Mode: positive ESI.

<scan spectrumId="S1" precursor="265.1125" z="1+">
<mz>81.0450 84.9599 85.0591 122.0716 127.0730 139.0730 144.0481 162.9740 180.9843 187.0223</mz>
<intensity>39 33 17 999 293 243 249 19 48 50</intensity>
<annotation>"" "" "" "C6H8N3+" "" "" "C6H10NOS+" "" "" ""</annotation>
</scan>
Ion formula probably C12H17N4OS+. The call may need more than this one scan. Observed at 0.9 min.

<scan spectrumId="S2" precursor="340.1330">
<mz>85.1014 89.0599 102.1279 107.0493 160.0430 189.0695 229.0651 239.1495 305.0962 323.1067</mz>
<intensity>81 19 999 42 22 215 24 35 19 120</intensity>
<annotation>"C6H13+" "" "C6H16N+" "C7H7O+" "" "C7H13N2O2S+" "" "" "" "C15H19N2O4S+ (NH3 lost)"</annotation>
</scan>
[M+H]+ of C15H21N3O4S; a weak lead is CC1(C)SC(CNC(=O)C(N)c2ccc(O)cc2)NC1C(=O)O or something close to it. Observed at 2.4 min.
Candidates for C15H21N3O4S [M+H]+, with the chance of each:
- CC1(C)SC(CNC(=O)C(N)c2ccc(O)cc2)NC1C(=O)O 0.36
- something else 0.64

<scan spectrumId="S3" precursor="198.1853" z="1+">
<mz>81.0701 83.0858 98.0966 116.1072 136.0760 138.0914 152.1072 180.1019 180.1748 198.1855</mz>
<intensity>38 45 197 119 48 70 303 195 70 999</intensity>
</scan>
C12H24NO+; most likely C12H23NO as [M+H]+. No structure assigned. Observed at 3.8 min.

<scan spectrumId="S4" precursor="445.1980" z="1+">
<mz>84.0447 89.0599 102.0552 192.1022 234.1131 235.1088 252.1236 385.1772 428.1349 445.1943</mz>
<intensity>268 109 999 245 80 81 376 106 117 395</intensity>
<annotation>"C4H6NO+" "C4H9O2+" "C4H8NO2+" "C11H14NO2+" "C13H16NO3+" "C12H15N2O3+" "C13H18NO4+" "C21H25N2O5+ (C2H4O2 lost)" "" "C23H29N2O7+ (precursor)"</annotation>
</scan>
[M+H]+ of C23H28N2O7; a weak lead is COc1ccc(CCCNC(CC(=O)O)C(=O)NC(Cc2ccccc2)C(=O)O)cc1O or something close to it. Likely class: Carboxylic acids and derivatives. Observed at 5.8 min.
Candidates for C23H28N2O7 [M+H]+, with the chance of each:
- COc1ccc(CCCNC(CC(=O)O)C(=O)NC(Cc2ccccc2)C(=O)O)cc1O 0.65
- COc1cc(CCCNC(CC(=O)O)C(=O)NC(Cc2ccccc2)C(=O)O)ccc1O 0.11
- something else 0.24

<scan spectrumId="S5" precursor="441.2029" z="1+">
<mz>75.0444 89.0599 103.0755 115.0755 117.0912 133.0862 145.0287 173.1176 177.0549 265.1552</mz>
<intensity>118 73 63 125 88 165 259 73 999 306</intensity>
<annotation>"C3H7O2+" "" "C5H11O2+" "C6H11O2+" "C6H13O2+" "" "C9H5O2+" "C9H17O3+" "C10H9O3+ feruloyl acylium" "C14H21N2O3+ (piece *NCCCCNC(=O)C=Cc1ccc(O)c(OC)c1)"</annotation>
</scan>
[M+H]+ of C24H28N2O6, probably Diferuloyl putrescine, COc1cc(C=CC(=O)NCCCCNC(=O)C=Cc2ccc(O)c(OC)c2)ccc1O. Likely class: Cinnamic acids and derivatives. Observed at 5.8 min.
Candidates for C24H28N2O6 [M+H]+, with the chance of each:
- Diferuloyl putrescine, COc1cc(C=CC(=O)NCCCCNC(=O)C=Cc2ccc(O)c(OC)c2)ccc1O 0.76
- something else 0.24

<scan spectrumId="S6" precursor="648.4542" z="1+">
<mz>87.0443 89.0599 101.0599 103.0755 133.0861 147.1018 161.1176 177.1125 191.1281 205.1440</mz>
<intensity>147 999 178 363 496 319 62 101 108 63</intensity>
<annotation>"C4H7O2+" "C4H9O2+" "C5H9O2+" "C5H11O2+" "" "C7H15O3+" "C8H17O3+" "C8H17O4+" "C9H19O4+" "C10H21O4+"</annotation>
</scan>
C30H66NO13+; most likely C30H62O13 as [M+NH4]+. No structure assigned. Likely class: Organooxygen compounds. Observed at 6.8 min.

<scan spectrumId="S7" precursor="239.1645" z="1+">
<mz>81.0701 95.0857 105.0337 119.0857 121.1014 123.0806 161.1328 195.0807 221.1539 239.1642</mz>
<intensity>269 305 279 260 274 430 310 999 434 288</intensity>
<annotation>"C6H9+" "C7H11+" "C7H5O+" "C9H11+" "C9H13+" "C8H11O+" "C12H17+ (C2H6O3 lost)" "" "C14H21O2+ (H2O lost)" "C14H23O3+ (precursor)"</annotation>
</scan>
Composition C14H23O3+; not identified further. Observed at 7.2 min.

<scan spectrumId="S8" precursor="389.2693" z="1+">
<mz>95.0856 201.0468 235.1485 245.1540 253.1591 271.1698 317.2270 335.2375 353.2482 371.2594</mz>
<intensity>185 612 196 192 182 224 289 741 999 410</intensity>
<annotation>"C7H11+" "" "" "C16H21O2+" "" "C18H23O2+" "C24H29+ (H8O4 lost)" "C24H31O+ (3 H2O lost)" "C24H33O2+ (2 H2O lost)" "C24H35O3+ (H2O lost)"</annotation>
</scan>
[M+H-2H2O]+ of C24H40O6; probably CC(CCC(=O)O)C1CCC2C3C(O)C(O)C4CC(O)CCC4(C)C3CC(O)C12C or a near isomer. Observed at 8.0 min.
Candidates, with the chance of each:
- 3beta,7alpha,12alpha-Trihydroxychol-5-en-24-oic Acid, CC(CCC(=O)O)C1CCC2C3C(O)C=C4CC(O)CCC4(C)C3CC(O)C12C as [M+H-H2O]+ 0.11
- CC(CCC(=O)O)C1CCC2C3C(O)C(O)C4CC(O)CCC4(C)C3CC(O)C12C as [M+H-2H2O]+ 0.05
- CC(CCC(=O)O)C1CCC2C3C(=O)C(O)C4CC(O)CCC4(C)C3CCC12C as [M+H-H2O]+ 0.04
- something else 0.80

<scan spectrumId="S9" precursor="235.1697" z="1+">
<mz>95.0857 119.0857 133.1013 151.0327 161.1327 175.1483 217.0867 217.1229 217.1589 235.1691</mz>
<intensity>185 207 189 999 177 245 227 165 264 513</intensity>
<annotation>"C7H11+" "C9H11+" "" "" "C12H17+ (C3H6O2 lost)" "C13H19+ (C2H4O2 lost)" "" "" "C15H21O+ (H2O lost)" "C15H23O2+ (precursor)"</annotation>
</scan>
Composition C15H23O2+; not identified further. Observed at 8.3 min.

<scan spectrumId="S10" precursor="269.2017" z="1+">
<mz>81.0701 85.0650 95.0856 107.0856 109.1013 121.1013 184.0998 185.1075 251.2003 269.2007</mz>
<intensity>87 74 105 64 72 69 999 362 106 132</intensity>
<annotation>"C6H9+" "" "C7H11+" "C8H11+" "C8H13+" "C9H13+" "C12H12N2+•" "C12H13N2+ (C6H12 lost)" "" "C18H25N2+ (precursor)"</annotation>
</scan>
[M+H]+ of C18H24N2, probably 6PPD, CC(C)CC(C)Nc1ccc(Nc2ccccc2)cc1. Likely class: Organonitrogen compounds. Observed at 8.7 min.
Candidates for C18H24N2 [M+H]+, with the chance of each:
- 6PPD, CC(C)CC(C)Nc1ccc(Nc2ccccc2)cc1 0.78
- 4-N-(3-methylpentan-2-yl)-1-N-phenylbenzene-1,4-diamine, CCC(C)C(C)Nc1ccc(Nc2ccccc2)cc1 0.12
- N-(4-Methylpentan-2-yl)-N-phenylbenzene-1,4-diamine, CC(C)CC(C)N(c1ccccc1)c1ccc(N)cc1 0.05
- something else 0.05

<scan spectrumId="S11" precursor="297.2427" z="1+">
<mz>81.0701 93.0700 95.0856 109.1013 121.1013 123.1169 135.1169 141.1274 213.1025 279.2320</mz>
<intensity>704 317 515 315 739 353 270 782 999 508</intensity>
<annotation>"C6H9+" "C7H9+" "C7H11+" "C8H13+" "C9H13+" "C9H15+" "C10H15+" "C9H17O+" "" "C18H31O2+ (H2O lost)"</annotation>
</scan>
Composition C18H33O3+; not identified further. Observed at 10.0 min.

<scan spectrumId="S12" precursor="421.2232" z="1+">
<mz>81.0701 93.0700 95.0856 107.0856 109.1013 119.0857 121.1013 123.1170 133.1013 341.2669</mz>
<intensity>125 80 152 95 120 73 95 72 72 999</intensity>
<annotation>"C6H9+" "C7H9+" "C7H11+" "C8H11+" "C8H13+" "C9H11+" "C9H13+" "C9H15+" "" "C18H38NaO4+ (SO3 lost)"</annotation>
</scan>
Ion formula probably C18H38NaO7S+. Observed at 10.1 min.
Candidates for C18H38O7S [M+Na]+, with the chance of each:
- 2-[2-(2-dodecoxyethoxy)ethoxy]ethyl hydrogen sulfate, CCCCCCCCCCCCOCCOCCOCCOS(=O)(=O)O 0.49
- something else 0.51

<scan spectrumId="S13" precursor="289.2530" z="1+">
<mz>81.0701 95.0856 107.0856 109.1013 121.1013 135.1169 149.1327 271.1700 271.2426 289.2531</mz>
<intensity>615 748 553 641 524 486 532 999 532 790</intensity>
<annotation>"C6H9+" "C7H11+" "C8H11+" "C8H13+" "C9H13+" "C10H15+" "C11H17+" "" "C20H31+ (H2O lost)" "C20H33O+ (precursor)"</annotation>
</scan>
Composition C20H33O+; not identified further. Observed at 10.4 min.

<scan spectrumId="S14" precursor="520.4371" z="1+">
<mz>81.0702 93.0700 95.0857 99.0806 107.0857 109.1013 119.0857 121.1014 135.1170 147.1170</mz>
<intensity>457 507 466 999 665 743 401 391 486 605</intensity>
<annotation>"C6H9+" "C7H9+" "C7H11+" "C6H11O+" "C8H11+" "C8H13+" "C9H11+" "C9H13+" "C10H15+" "C11H15+"</annotation>
</scan>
C32H58NO4+; most likely C32H54O4 as [M+NH4]+. No structure assigned. Observed at 11.7 min.

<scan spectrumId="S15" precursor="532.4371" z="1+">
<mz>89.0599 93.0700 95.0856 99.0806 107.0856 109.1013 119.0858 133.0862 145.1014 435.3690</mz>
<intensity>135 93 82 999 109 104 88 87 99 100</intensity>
<annotation>"" "C7H9+" "C7H11+" "C6H11O+" "C8H11+" "C8H13+" "C9H11+" "" "C11H13+" ""</annotation>
</scan>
C33H58NO4+; most likely C33H54O4 as [M+NH4]+. No structure assigned. Observed at 12.0 min.

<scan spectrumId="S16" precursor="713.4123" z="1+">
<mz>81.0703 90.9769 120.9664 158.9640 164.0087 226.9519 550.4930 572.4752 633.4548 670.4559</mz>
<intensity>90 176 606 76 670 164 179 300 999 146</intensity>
<annotation>"C6H9+" "" "" "" "" "" "" "" "C32H66NaO10+ (SO3 lost)" ""</annotation>
</scan>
Ion formula probably C32H66NaO13S+. This ion alone may not settle the call. Observed at 13.1 min.

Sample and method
Source given for the study: environmental samples
Acquired on: Q Exactive
Material: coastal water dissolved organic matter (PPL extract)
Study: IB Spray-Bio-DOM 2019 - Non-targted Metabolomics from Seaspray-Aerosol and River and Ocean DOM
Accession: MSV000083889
